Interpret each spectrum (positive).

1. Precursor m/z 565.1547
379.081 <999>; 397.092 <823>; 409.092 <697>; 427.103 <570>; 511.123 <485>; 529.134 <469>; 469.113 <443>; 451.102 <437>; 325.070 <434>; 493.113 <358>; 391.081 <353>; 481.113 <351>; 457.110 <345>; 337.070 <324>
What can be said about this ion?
Mass differences fit 2 H2O to 529.134, 3 H2O to 511.123. Ion formula C26H29O14+; adduct and structure open. Likely class: Flavonoids. Elutes at 3.9 min.

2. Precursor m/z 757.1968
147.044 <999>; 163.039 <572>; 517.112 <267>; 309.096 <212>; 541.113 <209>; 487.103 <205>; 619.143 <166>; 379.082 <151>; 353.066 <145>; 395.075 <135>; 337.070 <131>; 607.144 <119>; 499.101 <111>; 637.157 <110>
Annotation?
[M+H]+ of C36H36O18; a weak lead is O=C(C=Cc1ccc(O)cc1)OC1C(c2c(O)c(C3OC(CO)C(O)C(O)C3O)c(O)c3c(=O)cc(-c4ccc(O)c(O)c4)oc23)OC(CO)C(O)C1O or something close to it. Elutes at 3.9 min.

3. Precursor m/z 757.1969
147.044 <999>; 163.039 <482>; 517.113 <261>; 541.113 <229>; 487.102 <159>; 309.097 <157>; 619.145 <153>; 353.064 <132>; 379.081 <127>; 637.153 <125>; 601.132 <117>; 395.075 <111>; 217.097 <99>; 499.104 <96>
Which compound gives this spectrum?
[M+H]+ of C36H36O18; a weak lead is O=C(C=Cc1ccc(O)cc1)OC1C(c2c(O)c(C3OC(CO)C(O)C(O)C3O)c(O)c3c(=O)cc(-c4ccc(O)c(O)c4)oc23)OC(CO)C(O)C1O or something close to it. Elutes at 3.9 min.

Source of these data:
Organism: Apios americana
Instrument: Orbitrap Fusion
Study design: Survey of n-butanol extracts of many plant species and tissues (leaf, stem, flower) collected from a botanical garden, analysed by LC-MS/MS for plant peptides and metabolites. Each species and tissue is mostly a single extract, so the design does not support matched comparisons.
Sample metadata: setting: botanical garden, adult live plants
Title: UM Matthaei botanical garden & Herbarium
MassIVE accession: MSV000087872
